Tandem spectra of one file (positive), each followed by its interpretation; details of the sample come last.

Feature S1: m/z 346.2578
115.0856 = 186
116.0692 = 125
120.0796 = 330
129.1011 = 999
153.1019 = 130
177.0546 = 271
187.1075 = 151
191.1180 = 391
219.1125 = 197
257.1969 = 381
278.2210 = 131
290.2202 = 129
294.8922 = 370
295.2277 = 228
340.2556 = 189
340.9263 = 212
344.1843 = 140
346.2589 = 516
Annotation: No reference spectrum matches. Formula candidates: C19H32N5O+ (71% of fragment height). Low-mass fragments fit 116.0692 C5H10NO2+, 115.0856 C5H11N2O+. Retention time: 5.9 min.

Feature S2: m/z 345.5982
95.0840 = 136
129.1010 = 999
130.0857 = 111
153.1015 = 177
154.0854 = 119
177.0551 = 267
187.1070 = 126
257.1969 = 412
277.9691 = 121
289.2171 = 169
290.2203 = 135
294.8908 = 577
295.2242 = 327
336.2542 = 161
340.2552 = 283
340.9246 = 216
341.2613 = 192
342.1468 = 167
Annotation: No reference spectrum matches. No formula scored well. Retention time: 6.0 min.

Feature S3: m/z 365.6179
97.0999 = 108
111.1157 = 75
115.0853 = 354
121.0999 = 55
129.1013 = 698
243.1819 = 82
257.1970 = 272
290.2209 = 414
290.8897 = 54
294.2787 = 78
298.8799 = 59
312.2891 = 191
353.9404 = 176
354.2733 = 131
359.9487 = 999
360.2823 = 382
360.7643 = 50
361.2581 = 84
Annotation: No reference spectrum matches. No formula scored well. Low-mass fragments fit 115.0853 C5H11N2O+, 111.1157 C8H15+, 97.0999 C7H13+. Retention time: 6.0 min.

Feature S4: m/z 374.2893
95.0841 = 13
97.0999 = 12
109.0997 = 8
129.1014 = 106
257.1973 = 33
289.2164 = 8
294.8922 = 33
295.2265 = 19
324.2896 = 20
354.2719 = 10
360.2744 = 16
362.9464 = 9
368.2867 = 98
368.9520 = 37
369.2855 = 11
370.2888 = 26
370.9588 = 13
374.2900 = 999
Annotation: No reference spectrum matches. No formula scored well. Low-mass fragments fit 97.0999 C7H13+. Retention time: 6.1 min.

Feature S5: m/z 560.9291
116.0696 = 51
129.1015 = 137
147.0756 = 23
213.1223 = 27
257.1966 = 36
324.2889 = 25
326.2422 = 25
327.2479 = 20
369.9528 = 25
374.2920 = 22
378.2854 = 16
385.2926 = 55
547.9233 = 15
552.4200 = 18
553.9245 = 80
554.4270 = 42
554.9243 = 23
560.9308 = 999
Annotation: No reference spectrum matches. No formula scored well. Low-mass fragments fit 116.0696 C5H10NO2+. Retention time: 6.1 min.

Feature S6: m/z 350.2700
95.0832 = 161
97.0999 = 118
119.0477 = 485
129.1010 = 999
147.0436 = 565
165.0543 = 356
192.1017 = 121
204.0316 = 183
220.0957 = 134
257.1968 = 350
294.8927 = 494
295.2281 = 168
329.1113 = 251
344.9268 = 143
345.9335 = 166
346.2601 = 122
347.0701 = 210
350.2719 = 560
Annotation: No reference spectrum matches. No formula scored well. Low-mass fragments fit 97.0999 C7H13+. Retention time: 6.3 min.

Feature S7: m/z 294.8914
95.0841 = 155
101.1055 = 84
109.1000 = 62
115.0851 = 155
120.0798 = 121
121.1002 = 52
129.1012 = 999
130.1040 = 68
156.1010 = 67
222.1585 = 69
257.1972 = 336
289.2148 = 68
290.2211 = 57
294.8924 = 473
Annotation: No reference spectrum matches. No formula scored well. Retention time: 6.3 min.

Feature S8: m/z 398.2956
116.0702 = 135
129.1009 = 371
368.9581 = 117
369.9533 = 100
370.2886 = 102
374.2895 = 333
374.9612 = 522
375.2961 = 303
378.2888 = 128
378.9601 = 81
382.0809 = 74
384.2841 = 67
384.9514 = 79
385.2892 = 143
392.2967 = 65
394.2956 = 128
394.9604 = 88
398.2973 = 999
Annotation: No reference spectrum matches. No formula scored well. Precursor loses HF to 378.2888. Low-mass fragments fit 116.0702 C5H10NO2+. Retention time: 6.3 min.

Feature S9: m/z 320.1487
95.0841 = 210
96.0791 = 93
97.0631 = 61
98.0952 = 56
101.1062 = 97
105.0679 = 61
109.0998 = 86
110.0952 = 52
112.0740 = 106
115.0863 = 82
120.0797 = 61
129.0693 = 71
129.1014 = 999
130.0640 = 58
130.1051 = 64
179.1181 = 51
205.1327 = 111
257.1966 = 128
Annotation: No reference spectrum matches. Formula candidates: C18H18N5O+ (90% of fragment height). Low-mass fragments fit 115.0863 C5H11N2O+, 101.1062 C5H13N2+, 98.0952 C6H12N+. Retention time: 6.4 min.

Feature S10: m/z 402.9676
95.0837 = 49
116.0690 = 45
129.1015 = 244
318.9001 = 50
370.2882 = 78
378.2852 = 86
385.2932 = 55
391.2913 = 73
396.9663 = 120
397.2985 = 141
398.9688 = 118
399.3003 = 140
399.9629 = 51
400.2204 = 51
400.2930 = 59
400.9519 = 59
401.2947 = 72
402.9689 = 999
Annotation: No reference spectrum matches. No formula scored well. Low-mass fragments fit 116.0690 C5H10NO2+. Retention time: 6.4 min.

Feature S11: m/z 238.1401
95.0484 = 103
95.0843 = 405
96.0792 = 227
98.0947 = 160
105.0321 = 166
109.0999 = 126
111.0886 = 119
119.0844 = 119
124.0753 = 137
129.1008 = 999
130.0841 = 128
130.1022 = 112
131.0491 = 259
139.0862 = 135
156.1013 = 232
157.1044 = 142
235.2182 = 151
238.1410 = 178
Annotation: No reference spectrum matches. No formula scored well. Precursor loses C5H7NO3 to 109.0999. Low-mass fragments fit 98.0947 C6H12N+. Retention time: 6.6 min.

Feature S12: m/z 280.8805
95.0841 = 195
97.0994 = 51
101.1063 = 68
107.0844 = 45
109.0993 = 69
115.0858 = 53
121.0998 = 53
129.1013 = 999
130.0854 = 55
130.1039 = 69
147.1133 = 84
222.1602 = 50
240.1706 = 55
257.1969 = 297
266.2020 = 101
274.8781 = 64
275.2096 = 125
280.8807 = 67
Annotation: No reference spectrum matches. No formula scored well. Retention time: 6.7 min.

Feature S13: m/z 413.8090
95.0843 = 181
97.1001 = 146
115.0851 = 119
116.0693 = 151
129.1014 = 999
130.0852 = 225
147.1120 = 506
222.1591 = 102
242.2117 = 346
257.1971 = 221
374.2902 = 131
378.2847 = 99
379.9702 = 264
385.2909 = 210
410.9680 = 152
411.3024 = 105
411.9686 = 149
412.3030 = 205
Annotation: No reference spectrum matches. No formula scored well. Low-mass fragments fit 116.0693 C5H10NO2+, 115.0851 C5H11N2O+, 97.1001 C7H13+. Retention time: 6.7 min.

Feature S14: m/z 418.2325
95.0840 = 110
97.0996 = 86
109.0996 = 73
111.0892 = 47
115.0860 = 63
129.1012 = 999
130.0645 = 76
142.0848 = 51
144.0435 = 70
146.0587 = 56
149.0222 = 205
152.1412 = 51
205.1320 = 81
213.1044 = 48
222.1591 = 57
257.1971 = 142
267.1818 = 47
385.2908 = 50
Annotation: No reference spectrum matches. No formula scored well. Low-mass fragments fit 115.0860 C5H11N2O+, 97.0996 C7H13+. Retention time: 6.8 min.

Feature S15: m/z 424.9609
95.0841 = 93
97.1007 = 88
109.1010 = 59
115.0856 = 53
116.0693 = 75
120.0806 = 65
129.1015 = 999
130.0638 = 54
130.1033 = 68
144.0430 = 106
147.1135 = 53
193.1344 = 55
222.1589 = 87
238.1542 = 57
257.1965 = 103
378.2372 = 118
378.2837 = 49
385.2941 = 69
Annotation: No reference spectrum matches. No formula scored well. Low-mass fragments fit 116.0693 C5H10NO2+, 115.0856 C5H11N2O+, 97.1007 C7H13+. Retention time: 7.1 min.

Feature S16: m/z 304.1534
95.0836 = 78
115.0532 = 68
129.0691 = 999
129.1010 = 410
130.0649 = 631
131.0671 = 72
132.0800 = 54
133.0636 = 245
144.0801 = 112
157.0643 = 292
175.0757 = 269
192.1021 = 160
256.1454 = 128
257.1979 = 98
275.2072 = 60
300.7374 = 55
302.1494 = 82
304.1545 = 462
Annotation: Likely formula C17H21NO4 ([M+H]+, ion C17H22NO4+). Retention time: 7.2 min.
Peak formulas, by exact mass: 192.1021 C11H14NO2+ (loss of C6H8O2) | 175.0757 C11H11O2+ (loss of C6H11NO2) | 157.0643 C11H9O+ (loss of C6H13NO3) | 144.0801 C10H10N+ (loss of C7H12O4) | 133.0636 C9H9O+ (loss of C8H13NO3) | 132.0800 C9H10N+ (loss of C8H12O4) | 130.0649 C9H8N+ (loss of C8H14O4) | 129.0691 C10H9+ (loss of C7H13NO4) | 115.0532 C9H7+ (loss of C8H15NO4) | 95.0836 C7H11+

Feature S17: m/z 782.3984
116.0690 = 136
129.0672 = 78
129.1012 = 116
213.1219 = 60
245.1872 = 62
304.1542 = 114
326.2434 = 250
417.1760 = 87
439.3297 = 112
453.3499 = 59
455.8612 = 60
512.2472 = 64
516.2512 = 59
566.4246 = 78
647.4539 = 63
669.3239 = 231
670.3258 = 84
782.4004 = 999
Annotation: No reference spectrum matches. No formula scored well. Low-mass fragments fit 116.0690 C5H10NO2+. Retention time: 7.2 min.

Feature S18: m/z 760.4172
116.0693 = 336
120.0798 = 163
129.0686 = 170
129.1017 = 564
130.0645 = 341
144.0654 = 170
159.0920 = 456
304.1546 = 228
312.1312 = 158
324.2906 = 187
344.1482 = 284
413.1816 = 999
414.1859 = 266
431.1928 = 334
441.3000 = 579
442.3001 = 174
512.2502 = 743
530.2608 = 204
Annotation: Likely formula C37H57N7O10 ([M+H]+, ion C37H58N7O10+). This scan alone may not settle the call. Retention time: 7.2 min.
Peak formulas, by exact mass: 530.2608 C26H36N5O7+ | 324.2906 C20H38NO2+ | 159.0920 C10H11N2+ | 144.0654 C6H10NO3+ | 130.0645 C9H8N+ | 129.0686 C10H9+ | 120.0798 C8H10N+ | 116.0693 C5H10NO2+

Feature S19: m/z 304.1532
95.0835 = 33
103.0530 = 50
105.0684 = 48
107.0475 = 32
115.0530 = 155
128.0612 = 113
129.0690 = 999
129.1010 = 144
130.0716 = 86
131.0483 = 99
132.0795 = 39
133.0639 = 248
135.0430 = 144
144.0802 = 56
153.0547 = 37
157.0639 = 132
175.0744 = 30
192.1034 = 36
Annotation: Tentative composition C17H22NO4+. This ion alone may not settle the call. Retention time: 7.3 min.
Peak formulas, by exact mass: 157.0639 C11H9O+ (loss of C6H13NO3) | 144.0802 C10H10N+ (loss of C7H12O4) | 135.0430 C8H7O2+ (loss of C9H15NO2) | 133.0639 C9H9O+ (loss of C8H13NO3) | 131.0483 C9H7O+ (loss of C8H15NO3) | 129.0690 C10H9+ (loss of C7H13NO4) | 115.0530 C9H7+ (loss of C8H15NO4) | 105.0684 C8H9+ (loss of C9H13NO4) | 103.0530 C8H7+

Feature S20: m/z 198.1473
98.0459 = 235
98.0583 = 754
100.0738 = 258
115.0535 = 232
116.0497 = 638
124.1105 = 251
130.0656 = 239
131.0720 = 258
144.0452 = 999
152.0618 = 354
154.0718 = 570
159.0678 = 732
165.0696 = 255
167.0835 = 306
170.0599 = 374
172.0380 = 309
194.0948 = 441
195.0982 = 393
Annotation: Tentative composition C11H20NO2+. Some main peaks are unassigned, so the spectrum may be mixed. Retention time: 7.4 min.

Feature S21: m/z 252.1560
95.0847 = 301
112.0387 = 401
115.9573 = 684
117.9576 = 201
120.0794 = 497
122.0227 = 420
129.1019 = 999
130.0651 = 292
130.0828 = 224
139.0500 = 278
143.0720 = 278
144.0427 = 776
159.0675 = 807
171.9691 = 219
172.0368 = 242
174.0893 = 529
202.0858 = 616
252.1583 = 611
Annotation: Tentative composition C12H23NNaO3+. This ion alone may not settle the call. Some main peaks are unassigned, so the spectrum may be mixed. Retention time: 7.4 min.

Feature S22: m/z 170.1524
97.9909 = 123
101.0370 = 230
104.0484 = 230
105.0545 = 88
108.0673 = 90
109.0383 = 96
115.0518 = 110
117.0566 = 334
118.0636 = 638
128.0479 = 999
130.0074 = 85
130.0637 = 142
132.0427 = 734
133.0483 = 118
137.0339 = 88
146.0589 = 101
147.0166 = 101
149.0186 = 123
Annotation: Tentative composition C10H20NO+. Some main peaks are unassigned, so the spectrum may be mixed. Retention time: 7.4 min.

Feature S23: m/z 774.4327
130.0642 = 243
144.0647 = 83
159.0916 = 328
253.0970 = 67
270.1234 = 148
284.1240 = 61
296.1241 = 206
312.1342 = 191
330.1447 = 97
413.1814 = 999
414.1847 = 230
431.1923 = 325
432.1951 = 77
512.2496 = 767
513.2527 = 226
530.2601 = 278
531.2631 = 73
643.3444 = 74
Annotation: Likely formula C38H59N7O10 ([M+H]+, ion C38H60N7O10+). Retention time: 7.5 min.
Peak formulas, by exact mass: 159.0916 C10H11N2+ | 144.0647 C6H10NO3+ | 130.0642 C9H8N+

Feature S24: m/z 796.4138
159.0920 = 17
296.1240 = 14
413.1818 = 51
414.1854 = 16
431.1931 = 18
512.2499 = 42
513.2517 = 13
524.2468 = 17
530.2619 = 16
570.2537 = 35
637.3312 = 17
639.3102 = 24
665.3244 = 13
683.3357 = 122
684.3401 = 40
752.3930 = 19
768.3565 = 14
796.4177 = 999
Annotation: Likely formula C38H59N7O10 ([M+Na]+, ion C38H59N7NaO10+). This ion alone may not settle the call. Retention time: 7.5 min.
Peak formulas, by exact mass: 796.4177 C38H59N7NaO10+ (precursor) | 159.0920 C10H11N2+

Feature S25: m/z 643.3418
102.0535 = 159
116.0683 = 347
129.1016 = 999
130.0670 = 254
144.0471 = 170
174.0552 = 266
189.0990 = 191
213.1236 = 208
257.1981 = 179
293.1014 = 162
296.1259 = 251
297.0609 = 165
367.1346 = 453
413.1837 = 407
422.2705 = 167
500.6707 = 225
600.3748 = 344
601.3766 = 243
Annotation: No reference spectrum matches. No formula scored well. Low-mass fragments fit 116.0683 C5H10NO2+, 102.0535 C4H8NO2+. Retention time: 7.6 min.

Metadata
Source: Photorhabdus or Xenorhabdus
Instrument: impact
Preparation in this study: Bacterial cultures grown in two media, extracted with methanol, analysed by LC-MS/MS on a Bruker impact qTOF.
Extract: methanol
Method: Bruker impact qTOF LC-MS/MS
Material: bacterial culture extract
Study: PhotoXeno Thai screen
Repository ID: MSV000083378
